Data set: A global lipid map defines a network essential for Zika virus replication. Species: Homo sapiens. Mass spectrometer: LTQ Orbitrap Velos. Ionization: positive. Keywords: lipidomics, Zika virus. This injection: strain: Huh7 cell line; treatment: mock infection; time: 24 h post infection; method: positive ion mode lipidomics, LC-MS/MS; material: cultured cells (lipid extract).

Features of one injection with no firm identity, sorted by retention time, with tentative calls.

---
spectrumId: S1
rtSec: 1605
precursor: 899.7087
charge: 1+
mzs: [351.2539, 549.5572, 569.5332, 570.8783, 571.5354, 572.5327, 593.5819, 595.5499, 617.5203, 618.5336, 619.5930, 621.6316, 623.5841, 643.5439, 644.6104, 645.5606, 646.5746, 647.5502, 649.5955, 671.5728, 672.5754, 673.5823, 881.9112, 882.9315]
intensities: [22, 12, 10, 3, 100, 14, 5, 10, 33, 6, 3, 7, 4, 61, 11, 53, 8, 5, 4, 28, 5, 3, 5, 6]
annotation: ["C21H35O4+", null, null, null, null, "C42H68+•", null, null, null, null, null, null, null, null, null, null, null, null, null, "C45H76NaO2+", null, null, null, null]
-> Composition C57H96NaO6+; not identified further. Class: Glycerolipids. This scan alone may not settle the call.

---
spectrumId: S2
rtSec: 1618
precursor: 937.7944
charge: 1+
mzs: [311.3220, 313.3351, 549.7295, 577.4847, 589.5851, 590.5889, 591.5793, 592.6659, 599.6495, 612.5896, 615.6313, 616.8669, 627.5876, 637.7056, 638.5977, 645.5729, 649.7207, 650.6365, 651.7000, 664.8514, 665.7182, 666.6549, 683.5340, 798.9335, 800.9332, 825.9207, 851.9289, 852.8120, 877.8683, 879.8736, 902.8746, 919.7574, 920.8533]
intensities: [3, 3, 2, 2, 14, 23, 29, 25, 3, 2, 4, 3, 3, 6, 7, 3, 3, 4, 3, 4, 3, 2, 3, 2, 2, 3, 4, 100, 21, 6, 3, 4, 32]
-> Tentative composition C59H105N2O6+. This ion alone may not settle the call.

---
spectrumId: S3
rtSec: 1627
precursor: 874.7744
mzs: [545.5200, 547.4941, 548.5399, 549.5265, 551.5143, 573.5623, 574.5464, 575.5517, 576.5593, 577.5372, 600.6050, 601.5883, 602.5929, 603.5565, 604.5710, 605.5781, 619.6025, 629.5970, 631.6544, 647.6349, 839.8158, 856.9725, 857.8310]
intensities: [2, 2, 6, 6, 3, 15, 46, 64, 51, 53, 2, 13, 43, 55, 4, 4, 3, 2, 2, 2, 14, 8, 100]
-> Composition C55H102NO6+; not identified further. What was isolated is the M+2 isotope of that ion.

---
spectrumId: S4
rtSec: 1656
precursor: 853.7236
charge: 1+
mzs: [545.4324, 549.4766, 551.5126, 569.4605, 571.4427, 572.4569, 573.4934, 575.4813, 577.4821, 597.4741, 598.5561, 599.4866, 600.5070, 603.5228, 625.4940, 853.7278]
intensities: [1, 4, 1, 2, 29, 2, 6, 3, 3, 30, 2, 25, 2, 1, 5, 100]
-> Composition C53H98NaO6+; not identified further. This scan alone may not settle the call.

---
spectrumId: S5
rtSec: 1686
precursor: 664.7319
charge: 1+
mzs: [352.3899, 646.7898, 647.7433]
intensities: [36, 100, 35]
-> Reads as inorganic or metal-containing ion. This scan alone may not settle the call.

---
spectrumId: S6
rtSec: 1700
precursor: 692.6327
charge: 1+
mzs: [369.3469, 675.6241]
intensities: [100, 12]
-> Tentative composition C47H82NO2+. Much of the strong signal is not assigned to this ion.

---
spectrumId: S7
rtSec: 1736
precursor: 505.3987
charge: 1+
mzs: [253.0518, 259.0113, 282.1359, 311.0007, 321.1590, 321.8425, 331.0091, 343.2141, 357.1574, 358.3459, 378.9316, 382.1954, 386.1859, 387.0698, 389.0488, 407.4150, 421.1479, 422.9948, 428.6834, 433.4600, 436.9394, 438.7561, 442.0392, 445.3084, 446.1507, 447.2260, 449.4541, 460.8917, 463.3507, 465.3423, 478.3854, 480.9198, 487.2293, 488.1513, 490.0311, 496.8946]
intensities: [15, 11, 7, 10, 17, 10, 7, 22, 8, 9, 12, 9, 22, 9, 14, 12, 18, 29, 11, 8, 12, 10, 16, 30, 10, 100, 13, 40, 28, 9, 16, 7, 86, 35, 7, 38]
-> Tentative composition C30H53N2O4+. This scan alone may not settle the call. Much of the strong signal is not assigned to this ion.

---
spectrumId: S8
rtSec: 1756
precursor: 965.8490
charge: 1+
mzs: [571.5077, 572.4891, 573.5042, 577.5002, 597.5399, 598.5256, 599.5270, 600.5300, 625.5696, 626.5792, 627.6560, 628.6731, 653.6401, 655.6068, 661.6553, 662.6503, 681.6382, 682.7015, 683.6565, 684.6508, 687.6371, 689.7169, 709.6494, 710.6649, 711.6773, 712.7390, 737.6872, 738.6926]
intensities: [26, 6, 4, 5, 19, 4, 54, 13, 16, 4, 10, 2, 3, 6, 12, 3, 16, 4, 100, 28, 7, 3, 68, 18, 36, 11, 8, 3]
annotation: ["C38H67O3+", null, null, "C40H65O2+", null, null, "C36H71O6+", null, null, null, null, null, null, null, null, null, "C43H85O5+", null, "C43H87O5+", null, null, null, "C48H85O3+", null, null, null, null, null]
-> Tentative composition C63H113O6+. This ion alone may not settle the call.
